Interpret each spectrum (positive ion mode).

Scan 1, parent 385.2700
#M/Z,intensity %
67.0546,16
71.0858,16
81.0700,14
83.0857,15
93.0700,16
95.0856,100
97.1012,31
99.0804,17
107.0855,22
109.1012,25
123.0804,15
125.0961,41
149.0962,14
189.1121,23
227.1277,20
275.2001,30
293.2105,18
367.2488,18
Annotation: Low-mass fragments fit 109.1012 C8H13+, 107.0855 C8H11+, 97.1012 C7H13+, 95.0856 C7H11+, 93.0700 C7H9+, 83.0857 C6H11+, 81.0700 C6H9+, 71.0858 C5H11+, 67.0546 C5H7+. Formula candidates: C23H38NaO3+, score 0.17. Observed at 3.9 min.

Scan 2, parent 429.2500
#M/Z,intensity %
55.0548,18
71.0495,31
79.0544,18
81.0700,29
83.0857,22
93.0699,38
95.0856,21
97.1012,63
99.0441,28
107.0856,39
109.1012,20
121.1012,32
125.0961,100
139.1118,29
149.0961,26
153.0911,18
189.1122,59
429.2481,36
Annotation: C22H37O8+; most likely C22H36O8 as [M+H]+. No structure assigned. Observed at 3.9 min.
Peaks:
- 429.2481: C22H37O8+ (precursor)
- 189.1122: C9H17O4+
- 139.1118: C9H15O+
- 109.1012: C8H13+
- 107.0856: C8H11+
- 99.0441: C5H7O2+
- 97.1012: C7H13+
- 95.0856: C7H11+
- 93.0699: C7H9+
- 83.0857: C6H11+
- 81.0700: C6H9+
- 79.0544: C6H7+
- 71.0495: C4H7O+
- 55.0548: C4H7+

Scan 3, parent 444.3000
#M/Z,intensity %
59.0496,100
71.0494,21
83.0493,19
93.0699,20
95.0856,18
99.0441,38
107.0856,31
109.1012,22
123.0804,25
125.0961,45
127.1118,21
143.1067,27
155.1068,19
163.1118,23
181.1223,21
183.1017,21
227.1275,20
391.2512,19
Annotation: Low-mass fragments fit 155.1068 C9H15O2+, 109.1012 C8H13+, 107.0856 C8H11+, 95.0856 C7H11+, 93.0699 C7H9+, 83.0493 C5H7O+, 71.0494 C4H7O+, 59.0496 C3H7O+. Observed at 3.9 min.

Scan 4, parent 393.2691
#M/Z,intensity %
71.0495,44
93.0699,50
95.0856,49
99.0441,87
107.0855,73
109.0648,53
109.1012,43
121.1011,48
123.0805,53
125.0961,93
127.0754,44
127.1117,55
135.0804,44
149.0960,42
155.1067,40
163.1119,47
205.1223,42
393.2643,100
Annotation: Low-mass fragments fit 163.1119 C11H15O+, 109.1012 C8H13+, 107.0855 C8H11+, 95.0856 C7H11+, 93.0699 C7H9+, 71.0495 C4H7O+. Formula candidates: C17H37N4O6+, score 0.45. Observed at 3.9 min.

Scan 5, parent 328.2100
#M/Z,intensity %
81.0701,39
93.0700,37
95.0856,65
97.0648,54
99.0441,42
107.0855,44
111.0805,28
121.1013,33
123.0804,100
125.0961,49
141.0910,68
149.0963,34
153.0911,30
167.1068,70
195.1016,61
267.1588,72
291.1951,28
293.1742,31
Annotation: Ion formula probably C17H30NO5+. This ion alone may not settle the call. Observed at 3.9 min.
Peaks:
- 293.1742: C17H25O4+ (H2O + NH3 lost)
- 267.1588: C15H23O4+ (C2H7NO lost)
- 195.1016: C11H15O3+
- 167.1068: C10H15O2+
- 141.0910: C8H13O2+
- 111.0805: C7H11O+
- 107.0855: C8H11+
- 99.0441: C5H7O2+
- 97.0648: C6H9O+
- 95.0856: C7H11+
- 93.0700: C7H9+
- 81.0701: C6H9+

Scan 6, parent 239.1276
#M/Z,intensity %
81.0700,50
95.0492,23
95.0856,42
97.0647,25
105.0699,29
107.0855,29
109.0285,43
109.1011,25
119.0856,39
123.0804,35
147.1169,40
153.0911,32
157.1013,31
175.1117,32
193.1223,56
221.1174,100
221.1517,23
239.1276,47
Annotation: C13H19O4+; most likely C13H18O4 as [M+H]+. No structure assigned. This scan alone may not settle the call. Observed at 3.9 min.
Possible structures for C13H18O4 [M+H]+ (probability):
- 8-(5-formylfuran-2-yl)octanoic acid, O=Cc1ccc(CCCCCCCC(=O)O)o1, p=0.17
- none of these, p=0.83
Peaks:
- 239.1276: C13H19O4+ (precursor)
- 221.1174: C13H17O3+ (H2O lost)
- 193.1223: C12H17O2+ (CH2O2 lost)
- 175.1117: C12H15O+ (CH2O2 + H2O lost)
- 157.1013: C12H13+ (CH6O4 lost)
- 147.1169: C11H15+ (C2H4O4 lost)
- 119.0856: C9H11+
- 109.1011: C8H13+
- 109.0285: C6H5O2+
- 107.0855: C8H11+
- 105.0699: C8H9+
- 97.0647: C6H9O+
- 95.0856: C7H11+
- 95.0492: C6H7O+
- 81.0700: C6H9+

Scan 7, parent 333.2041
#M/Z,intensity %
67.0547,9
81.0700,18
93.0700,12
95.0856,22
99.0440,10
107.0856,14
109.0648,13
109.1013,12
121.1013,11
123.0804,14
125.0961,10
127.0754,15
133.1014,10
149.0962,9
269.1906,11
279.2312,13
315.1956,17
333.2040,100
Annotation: The ion is C20H29O4+. This scan alone may not settle the call. Observed at 3.9 min.
Peaks:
- 333.2040: C20H29O4+ (precursor)
- 315.1956: C20H27O3+ (H2O lost)
- 269.1906: C19H25O+ (CH2O2 + H2O lost)
- 127.0754: C7H11O2+
- 109.1013: C8H13+
- 109.0648: C7H9O+
- 107.0856: C8H11+
- 99.0440: C5H7O2+
- 95.0856: C7H11+
- 93.0700: C7H9+
- 81.0700: C6H9+
- 67.0547: C5H7+

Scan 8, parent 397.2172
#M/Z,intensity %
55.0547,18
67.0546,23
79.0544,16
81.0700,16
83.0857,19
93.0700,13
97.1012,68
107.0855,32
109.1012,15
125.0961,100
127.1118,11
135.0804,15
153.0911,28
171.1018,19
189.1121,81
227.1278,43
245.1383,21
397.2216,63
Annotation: Ion formula probably C19H34NaO7+. This ion alone may not settle the call. Observed at 3.9 min.
Peaks:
- 397.2216: C19H34NaO7+ (precursor)
- 245.1383: C12H21O5+
- 227.1278: C12H19O4+
- 189.1121: C9H17O4+
- 171.1018: C9H15O3+
- 127.1118: C8H15O+
- 109.1012: C8H13+
- 107.0855: C8H11+
- 97.1012: C7H13+
- 93.0700: C7H9+
- 83.0857: C6H11+
- 81.0700: C6H9+
- 79.0544: C6H7+
- 67.0546: C5H7+
- 55.0547: C4H7+

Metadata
Organism: Homo sapiens
Instrument: Q Exactive
Study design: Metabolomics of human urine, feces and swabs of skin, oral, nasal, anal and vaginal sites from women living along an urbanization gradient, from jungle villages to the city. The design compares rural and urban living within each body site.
Extract: ethanol-water (9:1)
Clinical group: healthy
Material: oral cavity
Method: C18 positive ESI, Q Exactive
Title: Amerindians UrbanizationGradient
Accession: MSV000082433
